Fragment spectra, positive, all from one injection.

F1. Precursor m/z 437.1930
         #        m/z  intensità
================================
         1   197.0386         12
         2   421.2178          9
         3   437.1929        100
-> Ion formula probably C24H30NaO6+. This scan alone may not settle the call. Confidence 0.75. It comes off at 3.8 min.
Chance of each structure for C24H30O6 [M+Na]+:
  Eplerenone, COC(=O)C1CC2=CC(=O)CCC2(C)C23OC2CC2(C)C(CCC24CCC(=O)O4)C13, p=0.24
  something else, p=0.76

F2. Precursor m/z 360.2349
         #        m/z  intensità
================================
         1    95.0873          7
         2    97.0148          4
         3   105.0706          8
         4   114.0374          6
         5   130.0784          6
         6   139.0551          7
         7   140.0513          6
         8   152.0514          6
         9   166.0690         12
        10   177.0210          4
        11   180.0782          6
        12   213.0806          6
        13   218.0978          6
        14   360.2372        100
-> Ion C22H34NOS+, likely [M+H]+ of C22H33NOS; structure open. It comes off at 4.3 min.

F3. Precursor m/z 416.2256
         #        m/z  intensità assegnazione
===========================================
         1   105.0692          2    C8H9+
         2   125.0602          2  C7H9O2+
         3   131.0844          4  C10H11+
         4   133.1021          2  C10H13+
         5   139.0383          2  C7H7O3+
         6   145.1014         14  C11H13+
         7   146.1066          5
         8   147.1127          2
         9   155.0701          4 C8H11O3+
        10   159.1163          2  C12H15+
        11   299.1643          5 C19H23O3+ (C5H11NS lost)
        12   347.1686          7 C20H27O3S+ (C4H7N lost)
        13   348.1697          2
        14   416.2257        100 precursor
-> Ion formula probably C24H34NO3S+. Confidence 0.77. It comes off at 3.6 min.

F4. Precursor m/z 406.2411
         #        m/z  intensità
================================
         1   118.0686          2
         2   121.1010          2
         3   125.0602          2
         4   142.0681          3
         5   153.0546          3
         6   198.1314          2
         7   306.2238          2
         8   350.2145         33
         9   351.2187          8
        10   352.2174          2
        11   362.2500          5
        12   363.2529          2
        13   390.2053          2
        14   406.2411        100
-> Neutral losses: CO2 to 362.2500. By mass alone: 125.0602 C7H9O2+, 121.1010 C9H13+. Formula: undetermined. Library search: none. It comes off at 3.4 min.

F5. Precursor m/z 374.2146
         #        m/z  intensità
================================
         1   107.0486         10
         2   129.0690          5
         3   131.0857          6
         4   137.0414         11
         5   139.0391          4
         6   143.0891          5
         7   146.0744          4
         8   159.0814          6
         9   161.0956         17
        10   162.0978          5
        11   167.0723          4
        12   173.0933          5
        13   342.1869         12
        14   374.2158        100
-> Neutral losses: CH4O to 342.1869. By mass alone: 131.0857 C10H11+. Formula: undetermined. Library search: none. It comes off at 4.2 min.

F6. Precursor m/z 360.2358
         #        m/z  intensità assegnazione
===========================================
         1    97.0091          2
         2   105.0703          4    C8H9+
         3   117.0689          2    C9H9+
         4   119.0864          5   C9H11+
         5   128.0604          2
         6   131.0871          3
         7   140.0519          6 C7H10NS+
         8   152.0530          7 C8H10NS+
         9   166.0682          4 C9H12NS+ (C13H22O lost)
        10   326.1938         20 C21H28NS+ (CH6O lost)
        11   327.1981          6
        12   328.2099          4 C21H30NS+ (CH4O lost)
        13   358.2193         16
        14   360.2358        100 precursor
-> [M+H]+ of C22H33NOS; a weak lead is Curacin D, C=CCC(CCC=CC=CCCC=CC1CSC(C2CC2C)=N1)OC or something close to it. Confidence 0.50. It comes off at 4.8 min.
Chance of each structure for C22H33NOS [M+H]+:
  Curacin D, C=CCC(CCC=CC=CCCC=CC1CSC(C2CC2C)=N1)OC, p=0.37
  C=CCC(O)CCC(C)=CC=CCCC=CC1CSC(C2CC2C)=N1, p=0.09
  C=CCC(CCC(C)=CC=CCCC=CC1CSC(C2CC2)=N1)OC, p=0.09
  something else, p=0.45

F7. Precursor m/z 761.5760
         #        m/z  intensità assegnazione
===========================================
         1   131.0858         13  C10H11+
         2   133.1020         15  C10H13+
         3   135.1159         11  C10H15+
         4   147.1152         17
         5   159.1160         10  C12H15+
         6   161.1311         10
         7   173.1311         12
         8   175.1463         11
         9   689.5385         13 C42H73O7+ (H8O4 lost)
        10   707.5425         20 C42H75O8+ (3 H2O lost)
        11   725.5544         11 C42H77O9+ (2 H2O lost)
        12   743.5645         30 C42H79O10+ (H2O lost)
        13   744.5662         19
        14   761.5736        100 precursor
-> Ion C42H81O11+, likely [M+H]+ of C42H80O11; structure open. Confidence 0.76. It comes off at 3.4 min.
Chance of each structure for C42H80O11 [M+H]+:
  Caylobolide B, CCCCC(C)C1CC(O)CCCC(O)CC(O)CC(O)CCCC(O)CCCC(O)CCCC(O)CCCC(O)CC(O)CCCC(C)=CC(=O)O1, p=0.12
  something else, p=0.88

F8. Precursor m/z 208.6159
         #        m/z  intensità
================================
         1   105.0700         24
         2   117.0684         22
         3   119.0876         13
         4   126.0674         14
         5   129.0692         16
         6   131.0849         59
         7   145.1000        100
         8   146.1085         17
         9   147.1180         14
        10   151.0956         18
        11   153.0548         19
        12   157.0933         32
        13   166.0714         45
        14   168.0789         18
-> Formula: undetermined. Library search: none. It comes off at 3.6 min.

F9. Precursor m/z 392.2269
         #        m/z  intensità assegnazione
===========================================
         1    97.0114          6   C5H5S+
         2   105.0699          5    C8H9+
         3   107.0492          7   C7H7O+
         4   137.0421          7   C8H9S+
         5   138.0381          6  C7H8NS+
         6   140.0529          5 C7H10NS+
         7   159.0800          5 C11H11O+
         8   161.0961         19 C11H13O+
         9   166.0690         18 C9H12NS+
        10   180.0840          6 C10H14NS+
        11   194.0995          6 C11H16NS+ (C11H18O3 lost)
        12   342.1877         13 C21H28NOS+ (CH6O2 lost)
        13   374.2145         21 C22H32NO2S+ (H2O lost)
        14   392.2260        100 precursor
-> Ion formula probably C22H34NO3S+. Confidence 0.70. It comes off at 3.7 min.

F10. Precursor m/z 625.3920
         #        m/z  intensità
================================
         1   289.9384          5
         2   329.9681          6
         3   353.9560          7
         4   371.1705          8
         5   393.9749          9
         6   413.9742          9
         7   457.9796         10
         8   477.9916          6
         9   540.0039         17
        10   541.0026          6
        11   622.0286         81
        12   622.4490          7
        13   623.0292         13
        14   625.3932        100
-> Ion formula probably C34H57O10+. The call may need more than this one scan. Much of the strong signal is not assigned to this ion. It comes off at 5.4 min.

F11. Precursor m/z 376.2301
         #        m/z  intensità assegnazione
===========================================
         1    93.0704          4    C7H9+
         2    99.0263         11   C5H7S+
         3   105.0706          5    C8H9+
         4   116.0534          6 C5H10NS+
         5   119.0855          7   C9H11+
         6   128.0636          6
         7   129.0687          6   C10H9+
         8   133.1012          7  C10H13+
         9   152.0514          8
        10   178.0682          4 C10H12NS+ (C12H22O2 lost)
        11   326.1959          5
        12   344.2057         18 C21H30NOS+ (CH4O lost)
        13   358.2179         10 C22H32NOS+ (H2O lost)
        14   376.2319        100 precursor
-> Ion C22H34NO2S+, likely [M+H]+ of C22H33NO2S; structure open. This scan alone may not settle the call. Confidence 0.74. It comes off at 4.0 min.

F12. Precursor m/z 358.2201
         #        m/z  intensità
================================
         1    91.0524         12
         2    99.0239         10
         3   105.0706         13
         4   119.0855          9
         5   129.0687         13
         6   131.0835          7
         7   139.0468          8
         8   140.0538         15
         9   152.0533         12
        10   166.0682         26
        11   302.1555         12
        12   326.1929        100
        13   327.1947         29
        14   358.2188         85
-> Neutral losses: CH4O to 326.1929, C4H8 to 302.1555. By mass alone: 119.0855 C9H11+, 105.0706 C8H9+. Tentative formulas, best first: C22H32NOS+ (score 0.28, explains 64%). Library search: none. It comes off at 4.7 min.

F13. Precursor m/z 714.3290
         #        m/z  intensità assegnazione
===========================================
         1   140.1044          3 C6H15NNaO+
         2   189.0978          2 C6H13N4O3+
         3   190.0831          2
         4   282.1291          4
         5   357.1076          2
         6   380.2145          3
         7   381.1333          3
         8   482.2589          7
         9   483.2644          5
        10   555.2381         15 C30H36N4NaO3S+ (C7H13NO3 lost)
        11   556.2416          9
        12   573.2458          2
        13   629.3236          2
        14   714.3282        100 precursor
-> Ion C37H49N5NaO6S+, likely [M+Na]+ of C37H49N5O6S; structure open. Confidence 0.75. It comes off at 4.1 min.

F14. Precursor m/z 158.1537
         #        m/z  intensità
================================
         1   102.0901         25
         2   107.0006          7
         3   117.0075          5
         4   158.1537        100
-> Ion formula probably C9H20NO+. This scan alone may not settle the call. It comes off at 3.3 min.

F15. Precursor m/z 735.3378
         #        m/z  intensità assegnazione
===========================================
         1   234.1493          7 C14H20NO2+
         2   417.2190          8
         3   425.2038          9
         4   502.2580          9
         5   521.3257          5
         6   671.3404        100
         7   672.3446         39
         8   673.3464         18
         9   733.4667          5
        10   735.3376         67 precursor
-> Ion formula probably C37H52N4NaO8S+. This ion alone may not settle the call. Confidence 0.63. It comes off at 3.3 min.

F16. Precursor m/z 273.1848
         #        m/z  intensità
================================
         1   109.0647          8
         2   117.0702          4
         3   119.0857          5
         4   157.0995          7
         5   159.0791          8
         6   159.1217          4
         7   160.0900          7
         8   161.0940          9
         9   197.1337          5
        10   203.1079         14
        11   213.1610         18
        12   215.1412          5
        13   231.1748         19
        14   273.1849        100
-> Composition C18H25O2+; not identified further. This scan alone may not settle the call. It comes off at 3.4 min.

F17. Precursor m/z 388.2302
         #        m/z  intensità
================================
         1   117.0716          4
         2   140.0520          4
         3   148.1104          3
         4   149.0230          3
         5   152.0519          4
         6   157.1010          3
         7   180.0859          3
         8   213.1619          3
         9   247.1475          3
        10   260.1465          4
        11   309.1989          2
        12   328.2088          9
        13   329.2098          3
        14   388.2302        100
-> Neutral losses: C2H4O2 to 328.2088. By mass alone: 157.1010 C12H13+. Formula: undetermined. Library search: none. It comes off at 4.9 min.

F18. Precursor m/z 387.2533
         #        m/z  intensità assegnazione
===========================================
         1   133.0999         12
         2   139.0405          8
         3   145.1020         22  C11H13+
         4   147.1171         12  C11H15+
         5   159.1156          8
         6   161.0966          9 C11H13O+
         7   169.0817          8
         8   187.1499          8
         9   189.0898          8 C12H13O2+ (C12H22O2 lost)
        10   193.1215         10 C12H17O2+ (C12H18O2 lost)
        11   209.1174          8 C12H17O3+ (C12H18O lost)
        12   355.2267        100 C23H31O3+ (CH4O lost)
        13   356.2315         34
        14   387.2520         42 precursor
-> Ion C24H35O4+, likely [M+H]+ of C24H34O4; structure open. Confidence 0.75. It comes off at 5.9 min.

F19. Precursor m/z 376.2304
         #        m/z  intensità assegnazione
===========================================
         1    95.0490          3   C6H7O+
         2    97.0106          3   C5H5S+
         3   105.0692          4    C8H9+
         4   117.0708          4    C9H9+
         5   119.0854          6   C9H11+
         6   123.0275          4
         7   139.0550          5   C11H7+
         8   140.0549          4
         9   152.0532          4 C8H10NS+
        10   342.1865          4 C21H28NOS+ (CH6O lost)
        11   344.2010          6
        12   358.2199          6 C22H32NOS+ (H2O lost)
        13   374.2141          7
        14   376.2291        100 precursor
-> Ion C22H34NO2S+, likely [M+H]+ of C22H33NO2S; structure open. This scan alone may not settle the call. Confidence 0.72. It comes off at 3.5 min.

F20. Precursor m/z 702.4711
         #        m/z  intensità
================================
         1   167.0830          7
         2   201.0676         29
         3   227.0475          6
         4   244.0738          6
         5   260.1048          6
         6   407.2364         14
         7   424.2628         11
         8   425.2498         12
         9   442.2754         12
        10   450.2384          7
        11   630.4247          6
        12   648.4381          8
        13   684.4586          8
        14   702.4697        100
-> Neutral losses: H2O to 684.4586, 3 H2O to 648.4381. Formula: undetermined. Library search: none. It comes off at 3.7 min.

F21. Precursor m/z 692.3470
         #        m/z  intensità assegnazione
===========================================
         1   114.0917         20 C6H12NO+
         2   142.0858         68 C7H12NO2+
         3   142.1133          5
         4   143.0877         10
         5   168.1020          8 C9H14NO2+
         6   216.1010         11 C13H14NO2+
         7   242.1384         45
         8   243.1429          5
         9   327.1903        100
        10   327.2486          7
        11   328.1948         23
        12   488.2754         58
        13   489.2778         26
        14   692.3392         14 precursor
-> Ion C37H50N5O6S+, likely [M+H]+ of C37H49N5O6S; structure open. This ion alone may not settle the call. Confidence 0.72. It comes off at 4.1 min.

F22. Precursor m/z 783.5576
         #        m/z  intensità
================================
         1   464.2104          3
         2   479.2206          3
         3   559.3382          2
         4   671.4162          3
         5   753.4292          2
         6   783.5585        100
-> Ion formula probably C42H80NaO11+. This ion alone may not settle the call. It comes off at 3.4 min.

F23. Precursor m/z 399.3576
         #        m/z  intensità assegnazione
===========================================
         1   109.1028          2
         2   183.1893          2
         3   188.0544          2
         4   211.1822          2
         5   239.2325          3
         6   296.2946        100 C19H38NO+ (C4H9NO2 lost)
         7   297.2988         22
         8   298.3028          2
         9   399.3583         10 precursor
-> [M+H]+ of C23H46N2O3; probably pendecamaine, CCCCCCCCCCCCCCCC(=O)NCCC[N+](C)(C)CC(=O)[O-] or a near isomer. Likely class: Carboxylic acids and derivatives. Confidence 0.80. It comes off at 5.0 min.
Chance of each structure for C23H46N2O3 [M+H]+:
  pendecamaine, CCCCCCCCCCCCCCCC(=O)NCCC[N+](C)(C)CC(=O)[O-], p=0.80
  something else, p=0.20

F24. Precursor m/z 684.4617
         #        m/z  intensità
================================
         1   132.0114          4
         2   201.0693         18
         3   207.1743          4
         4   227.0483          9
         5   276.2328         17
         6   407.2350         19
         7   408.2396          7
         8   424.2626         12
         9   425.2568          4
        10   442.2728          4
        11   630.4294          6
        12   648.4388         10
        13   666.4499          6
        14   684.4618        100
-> Neutral losses: H2O to 666.4499, 2 H2O to 648.4388, 3 H2O to 630.4294. Formula: undetermined. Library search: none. It comes off at 4.4 min.

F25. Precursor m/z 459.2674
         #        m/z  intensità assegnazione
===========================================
         1   100.1122         18  C6H14N+
         2   140.0518          4 C7H10NS+
         3   146.1172         21 C7H16NO2+
         4   152.0530         13 C8H10NS+
         5   206.0984         10 C12H16NS+
         6   232.1166          4 C14H18NS+
         7   234.1291          5 C17H16N+
         8   314.1572          9 C19H24NOS+ (C7H15NO2 lost)
         9   315.1626          4
        10   332.1671         28 C19H26NO2S+ (C7H13NO lost)
        11   332.2220          4 C20H30NO3+ (C6H9NS lost)
        12   333.1703          5
        13   441.2552         11 C26H37N2O2S+ (H2O lost)
        14   459.2668        100 precursor
-> Ion formula probably C26H39N2O3S+. Confidence 0.77. It comes off at 4.0 min.

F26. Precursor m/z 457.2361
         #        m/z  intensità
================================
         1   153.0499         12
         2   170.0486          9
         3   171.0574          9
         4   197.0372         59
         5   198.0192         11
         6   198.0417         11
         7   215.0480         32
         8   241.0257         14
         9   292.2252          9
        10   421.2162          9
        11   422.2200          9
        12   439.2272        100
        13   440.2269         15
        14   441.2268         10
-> Tentative formulas, best first: C22H37N2O6S+ (score 0.19, explains 80%). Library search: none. It comes off at 3.4 min.

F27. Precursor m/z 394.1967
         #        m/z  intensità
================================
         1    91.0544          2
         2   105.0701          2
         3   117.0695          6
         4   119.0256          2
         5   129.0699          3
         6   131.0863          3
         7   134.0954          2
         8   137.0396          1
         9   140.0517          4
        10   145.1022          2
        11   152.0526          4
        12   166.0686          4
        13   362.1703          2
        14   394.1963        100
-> Neutral losses: CH4O to 362.1703. By mass alone: 131.0863 C10H11+, 129.0699 C10H9+, 117.0695 C9H9+, 105.0701 C8H9+, 91.0544 C7H7+. Formula: undetermined. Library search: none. It comes off at 5.4 min.

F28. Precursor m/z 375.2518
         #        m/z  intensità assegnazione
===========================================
         1   107.0836          5
         2   109.1033          3
         3   119.0888          3
         4   121.0991          5
         5   133.0982          6
         6   153.0524          8 C6H10NaO3+
         7   157.1023          4
         8   163.1078          4
         9   167.0674          5 C7H12NaO3+
        10   181.0834         15 C8H14NaO3+ (C13H22O lost)
        11   343.2253        100 C20H32NaO3+ (CH4O lost)
        12   344.2324         23 C20H33NaO3+•
        13   345.2350          5
        14   375.2498          4 precursor
-> Ion formula probably C21H36NaO4+. The call may need more than this one scan. Confidence 0.59. It comes off at 5.8 min.

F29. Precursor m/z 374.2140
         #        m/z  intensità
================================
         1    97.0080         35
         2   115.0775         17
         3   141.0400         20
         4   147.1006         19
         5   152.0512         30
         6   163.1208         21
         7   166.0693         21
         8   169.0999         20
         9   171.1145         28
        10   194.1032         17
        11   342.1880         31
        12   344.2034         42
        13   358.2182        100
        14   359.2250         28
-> Neutral losses: CH2O to 344.2034, CH4O to 342.1880. Formula: undetermined. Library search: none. It comes off at 3.6 min.

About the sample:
Species: Cyanobacteria
MS platform: maXis
Project: Cyanobacteria Plate 32 33 34
MassIVE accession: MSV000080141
